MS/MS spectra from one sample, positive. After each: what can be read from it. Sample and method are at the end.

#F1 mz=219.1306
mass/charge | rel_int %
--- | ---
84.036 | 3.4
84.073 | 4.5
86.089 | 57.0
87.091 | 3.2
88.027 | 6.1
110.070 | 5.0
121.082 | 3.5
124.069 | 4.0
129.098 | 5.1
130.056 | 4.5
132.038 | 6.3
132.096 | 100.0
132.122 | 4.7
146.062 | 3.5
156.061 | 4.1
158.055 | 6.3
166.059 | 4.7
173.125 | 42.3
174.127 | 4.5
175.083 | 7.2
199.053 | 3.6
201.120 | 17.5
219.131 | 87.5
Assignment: Losses from the precursor: H2O to 201.120, CH2O2 to 173.125. No formula scored well. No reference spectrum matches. Retention 0.5 min.

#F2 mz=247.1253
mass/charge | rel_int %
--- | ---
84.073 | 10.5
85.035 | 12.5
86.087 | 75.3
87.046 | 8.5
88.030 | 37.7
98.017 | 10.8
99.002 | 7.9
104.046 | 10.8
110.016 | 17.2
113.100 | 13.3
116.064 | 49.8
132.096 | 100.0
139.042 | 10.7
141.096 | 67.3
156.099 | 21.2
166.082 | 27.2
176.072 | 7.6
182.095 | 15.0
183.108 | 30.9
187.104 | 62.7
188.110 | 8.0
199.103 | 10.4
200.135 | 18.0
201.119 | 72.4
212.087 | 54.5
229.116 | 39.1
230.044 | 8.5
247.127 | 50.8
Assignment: Losses from the precursor: H2O + NH3 to 212.087, CH2O2 to 201.119, C2H4O2 to 187.104, CH2O2 + H2O to 183.108. No formula scored well. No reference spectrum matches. Retention 0.6 min.

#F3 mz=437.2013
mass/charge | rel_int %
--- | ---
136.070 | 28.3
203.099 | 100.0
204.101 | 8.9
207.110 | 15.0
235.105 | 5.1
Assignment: C20H29N4O7+; most likely C20H28N4O7 as [M+H]+. No structure assigned. Retention 0.6 min.

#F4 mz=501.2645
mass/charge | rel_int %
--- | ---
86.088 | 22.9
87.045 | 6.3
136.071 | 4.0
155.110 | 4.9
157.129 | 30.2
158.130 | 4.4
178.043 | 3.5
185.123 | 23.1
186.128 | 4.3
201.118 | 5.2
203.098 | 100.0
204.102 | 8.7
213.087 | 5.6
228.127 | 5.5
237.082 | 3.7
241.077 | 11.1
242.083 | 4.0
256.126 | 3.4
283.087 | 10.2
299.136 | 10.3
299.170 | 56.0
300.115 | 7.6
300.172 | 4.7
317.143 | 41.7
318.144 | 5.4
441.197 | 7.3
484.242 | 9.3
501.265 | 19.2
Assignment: C21H37N6O8+; most likely C21H36N6O8 as [M+H]+. No structure assigned. Retention 0.6 min.

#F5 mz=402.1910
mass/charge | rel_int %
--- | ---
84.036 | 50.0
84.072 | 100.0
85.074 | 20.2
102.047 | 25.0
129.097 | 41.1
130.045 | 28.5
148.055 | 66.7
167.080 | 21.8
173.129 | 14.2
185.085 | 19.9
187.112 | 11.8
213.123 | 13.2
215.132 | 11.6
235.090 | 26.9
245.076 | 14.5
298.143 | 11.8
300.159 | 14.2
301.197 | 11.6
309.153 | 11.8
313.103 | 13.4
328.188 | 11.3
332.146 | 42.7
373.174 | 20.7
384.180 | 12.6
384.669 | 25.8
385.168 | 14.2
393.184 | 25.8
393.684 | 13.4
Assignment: Losses from the precursor: H2O to 384.180, C2H2O3 to 328.188. No formula scored well. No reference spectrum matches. Retention 0.7 min.

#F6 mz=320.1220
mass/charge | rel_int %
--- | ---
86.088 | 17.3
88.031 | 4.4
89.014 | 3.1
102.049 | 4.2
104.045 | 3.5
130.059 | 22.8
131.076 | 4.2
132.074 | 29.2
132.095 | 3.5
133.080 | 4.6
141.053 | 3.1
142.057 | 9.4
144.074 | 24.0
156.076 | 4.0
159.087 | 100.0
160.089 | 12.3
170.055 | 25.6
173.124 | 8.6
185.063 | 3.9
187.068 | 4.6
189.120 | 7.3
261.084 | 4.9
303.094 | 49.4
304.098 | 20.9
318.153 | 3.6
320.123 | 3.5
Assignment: The ion is C15H18N3O5+. A better scan would help confirm this. Retention 0.7 min.

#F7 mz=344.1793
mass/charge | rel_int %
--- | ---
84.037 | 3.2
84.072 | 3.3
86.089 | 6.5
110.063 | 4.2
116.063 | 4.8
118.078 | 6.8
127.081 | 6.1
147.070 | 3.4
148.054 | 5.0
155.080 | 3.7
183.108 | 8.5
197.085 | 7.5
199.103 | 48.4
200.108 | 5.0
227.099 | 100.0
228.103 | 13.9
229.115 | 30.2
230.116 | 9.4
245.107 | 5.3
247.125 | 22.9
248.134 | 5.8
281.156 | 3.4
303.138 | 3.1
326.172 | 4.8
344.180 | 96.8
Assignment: Best ion formula, uncertain: C15H26N3O6+. A better scan would help confirm this. Some main peaks are unassigned, so the spectrum may be mixed. Retention 0.7 min.

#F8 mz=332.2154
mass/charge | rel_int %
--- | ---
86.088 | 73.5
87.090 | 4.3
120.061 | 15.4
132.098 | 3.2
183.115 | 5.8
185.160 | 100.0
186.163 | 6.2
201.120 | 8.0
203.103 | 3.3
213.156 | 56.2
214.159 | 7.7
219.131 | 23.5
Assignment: Best ion formula, uncertain: C15H30N3O5+. A better scan would help confirm this. Retention 0.7 min.

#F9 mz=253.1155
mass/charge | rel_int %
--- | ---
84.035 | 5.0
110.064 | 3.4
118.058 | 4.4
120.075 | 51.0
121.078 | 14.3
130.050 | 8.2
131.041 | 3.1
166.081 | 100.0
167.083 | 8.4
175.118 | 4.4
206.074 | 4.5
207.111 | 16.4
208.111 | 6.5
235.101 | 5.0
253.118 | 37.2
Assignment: Losses from the precursor: CH2O2 to 207.111. Low-mass fragments fit 130.050 C5H8NO3+. No formula scored well. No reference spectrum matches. Retention 0.7 min.

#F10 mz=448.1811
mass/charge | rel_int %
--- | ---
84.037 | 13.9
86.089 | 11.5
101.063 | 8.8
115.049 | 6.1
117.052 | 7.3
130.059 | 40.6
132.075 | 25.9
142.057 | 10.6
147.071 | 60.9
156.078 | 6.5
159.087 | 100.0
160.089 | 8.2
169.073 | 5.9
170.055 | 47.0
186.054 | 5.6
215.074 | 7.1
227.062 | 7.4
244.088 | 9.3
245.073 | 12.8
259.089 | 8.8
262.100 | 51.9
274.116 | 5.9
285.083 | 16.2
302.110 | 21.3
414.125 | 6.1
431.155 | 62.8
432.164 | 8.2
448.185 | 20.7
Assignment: [M+H]+ of C20H25N5O7; a weak lead is NC(=O)CCC(NC(=O)C(CC(=O)O)NC(=O)C(N)Cc1c[nH]c2ccccc12)C(=O)O or something close to it. Class: Polypeptides. Retention 0.7 min.
Peaks: 115.049 C4H7N2O2+; 159.087 C5H11N4O2+; 170.055 C6H8N3O3+; 186.054 C11H8NO2+; 227.062 C4H11N4O7+; 245.073 C7H11N5O5+•; 285.083 C10H13N4O6+; 302.110 C10H16N5O6+; 431.155 C20H23N4O7+ (NH3 lost); 448.185 C20H26N5O7+ (precursor)
Structure candidates for C20H25N5O7 [M+H]+, most likely first: NC(=O)CCC(NC(=O)C(CC(=O)O)NC(=O)C(N)Cc1c[nH]c2ccccc12)C(=O)O (0.68); other (0.32)

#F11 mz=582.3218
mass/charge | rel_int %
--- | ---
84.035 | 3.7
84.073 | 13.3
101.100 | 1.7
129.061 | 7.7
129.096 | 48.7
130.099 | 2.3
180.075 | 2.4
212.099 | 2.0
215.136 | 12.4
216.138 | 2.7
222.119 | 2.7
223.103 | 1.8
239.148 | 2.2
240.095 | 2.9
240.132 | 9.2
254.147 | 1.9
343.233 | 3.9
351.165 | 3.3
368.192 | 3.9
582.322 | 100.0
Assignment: The ion is C26H44N7O8+. A better scan would help confirm this. Retention 0.8 min.

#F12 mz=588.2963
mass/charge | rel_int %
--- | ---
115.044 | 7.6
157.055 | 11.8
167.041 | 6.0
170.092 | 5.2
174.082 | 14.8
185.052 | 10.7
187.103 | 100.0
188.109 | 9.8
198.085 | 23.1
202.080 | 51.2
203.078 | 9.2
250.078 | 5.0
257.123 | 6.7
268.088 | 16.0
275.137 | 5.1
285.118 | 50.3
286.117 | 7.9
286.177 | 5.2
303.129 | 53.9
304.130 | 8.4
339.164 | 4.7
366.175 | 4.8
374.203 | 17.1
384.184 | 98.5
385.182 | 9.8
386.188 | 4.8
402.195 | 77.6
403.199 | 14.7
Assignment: C24H42N7O10+; most likely C24H41N7O10 as [M+H]+. No structure assigned. Class: Carboxylic acids and derivatives. Retention 0.8 min.
Peaks: 170.092 C7H12N3O2+; 250.078 C6H12N5O6+

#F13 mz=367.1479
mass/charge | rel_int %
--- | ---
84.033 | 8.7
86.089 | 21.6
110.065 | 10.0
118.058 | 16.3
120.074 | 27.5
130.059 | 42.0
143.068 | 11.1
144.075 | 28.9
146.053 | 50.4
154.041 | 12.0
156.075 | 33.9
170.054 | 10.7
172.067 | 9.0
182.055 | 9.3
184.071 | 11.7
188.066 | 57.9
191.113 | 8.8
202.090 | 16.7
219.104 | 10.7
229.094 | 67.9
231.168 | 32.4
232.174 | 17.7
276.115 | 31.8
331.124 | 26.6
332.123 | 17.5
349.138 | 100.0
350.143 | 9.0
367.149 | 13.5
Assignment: The ion is C17H23N2O7+. A better scan would help confirm this. Retention 0.8 min.

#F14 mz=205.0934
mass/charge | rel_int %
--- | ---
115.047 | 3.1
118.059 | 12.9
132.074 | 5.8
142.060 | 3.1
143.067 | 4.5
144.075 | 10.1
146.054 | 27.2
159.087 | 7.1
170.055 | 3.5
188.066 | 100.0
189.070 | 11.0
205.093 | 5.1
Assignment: Best ion formula, uncertain: C6H13N4O4+. Possibly formed in the source. Retention 0.8 min.
Peaks: 146.054 C4H8N3O3+ (C2H5NO lost); 159.087 C5H11N4O2+ (CH2O2 lost); 188.066 C6H10N3O4+ (NH3 lost); 205.093 C6H13N4O4+ (precursor)

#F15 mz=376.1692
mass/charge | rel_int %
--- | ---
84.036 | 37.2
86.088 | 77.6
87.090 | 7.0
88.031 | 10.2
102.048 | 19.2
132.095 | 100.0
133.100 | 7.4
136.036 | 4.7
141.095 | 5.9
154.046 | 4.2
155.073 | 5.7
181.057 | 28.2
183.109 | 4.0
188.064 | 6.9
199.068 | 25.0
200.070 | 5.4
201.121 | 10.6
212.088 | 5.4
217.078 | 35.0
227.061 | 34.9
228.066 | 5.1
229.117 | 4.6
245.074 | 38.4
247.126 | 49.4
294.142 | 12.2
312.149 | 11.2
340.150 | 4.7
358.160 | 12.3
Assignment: C15H26N3O8+; most likely C15H25N3O8 as [M+H]+. No structure assigned. Some main peaks are unassigned, so the spectrum may be mixed. Retention 0.8 min.

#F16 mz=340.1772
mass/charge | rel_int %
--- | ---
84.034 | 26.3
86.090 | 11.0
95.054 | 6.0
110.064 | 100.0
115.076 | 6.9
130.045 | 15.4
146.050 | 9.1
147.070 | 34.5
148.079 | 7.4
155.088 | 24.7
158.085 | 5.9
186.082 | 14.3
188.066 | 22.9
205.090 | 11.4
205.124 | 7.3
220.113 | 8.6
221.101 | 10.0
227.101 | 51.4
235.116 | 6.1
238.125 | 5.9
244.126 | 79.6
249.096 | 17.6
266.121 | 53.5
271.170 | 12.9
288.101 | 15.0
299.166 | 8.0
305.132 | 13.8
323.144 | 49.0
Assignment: Low-mass fragments fit 115.076 C6H11O2+. No formula scored well. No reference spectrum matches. Retention 0.9 min.

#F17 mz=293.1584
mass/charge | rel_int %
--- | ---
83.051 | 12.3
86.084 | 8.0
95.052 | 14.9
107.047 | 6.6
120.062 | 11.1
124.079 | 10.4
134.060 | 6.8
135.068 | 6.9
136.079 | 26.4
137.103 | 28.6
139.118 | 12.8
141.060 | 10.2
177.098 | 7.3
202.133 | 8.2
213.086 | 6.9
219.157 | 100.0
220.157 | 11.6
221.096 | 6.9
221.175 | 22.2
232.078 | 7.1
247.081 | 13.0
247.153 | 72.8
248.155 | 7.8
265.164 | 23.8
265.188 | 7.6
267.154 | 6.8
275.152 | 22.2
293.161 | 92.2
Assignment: Best ion formula, uncertain: C14H21N4O3+. A better scan would help confirm this. Retention 0.9 min.

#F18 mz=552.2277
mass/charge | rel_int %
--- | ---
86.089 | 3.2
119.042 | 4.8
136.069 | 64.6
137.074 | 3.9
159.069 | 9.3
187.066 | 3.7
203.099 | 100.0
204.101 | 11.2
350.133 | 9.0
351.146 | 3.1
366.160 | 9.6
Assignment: C24H34N5O10+; most likely C24H33N5O10 as [M+H]+. No structure assigned. Class: Polypeptides. A better scan would help confirm this. Retention 0.9 min.
Peaks: 350.133 C16H20N3O6+; 366.160 C12H24N5O8+
Structure candidates for C24H33N5O10 [M+H]+, most likely first: CC(NC(=O)C(N)CC(=O)O)C(=O)NC(Cc1ccc(O)cc1)C(=O)N1CCCC1C(=O)NC(CO)C(=O)O (0.44); other (0.56)

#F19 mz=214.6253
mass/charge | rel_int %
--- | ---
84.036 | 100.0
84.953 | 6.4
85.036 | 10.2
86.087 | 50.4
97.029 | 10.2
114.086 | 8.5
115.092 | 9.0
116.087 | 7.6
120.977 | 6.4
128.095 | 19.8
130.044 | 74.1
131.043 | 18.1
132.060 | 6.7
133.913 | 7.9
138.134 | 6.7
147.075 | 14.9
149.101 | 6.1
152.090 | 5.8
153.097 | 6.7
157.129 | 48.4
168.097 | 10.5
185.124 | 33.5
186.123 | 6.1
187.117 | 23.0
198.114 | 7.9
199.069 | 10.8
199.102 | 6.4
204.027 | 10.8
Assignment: No formula scored well. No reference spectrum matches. Retention 1.0 min.

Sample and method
Acquired on: maXis
Study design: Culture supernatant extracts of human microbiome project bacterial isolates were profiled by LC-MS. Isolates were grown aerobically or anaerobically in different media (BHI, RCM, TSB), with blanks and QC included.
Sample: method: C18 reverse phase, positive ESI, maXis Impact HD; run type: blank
Dataset: HMP cultures full set
Keywords: bacteria, cultures, gut
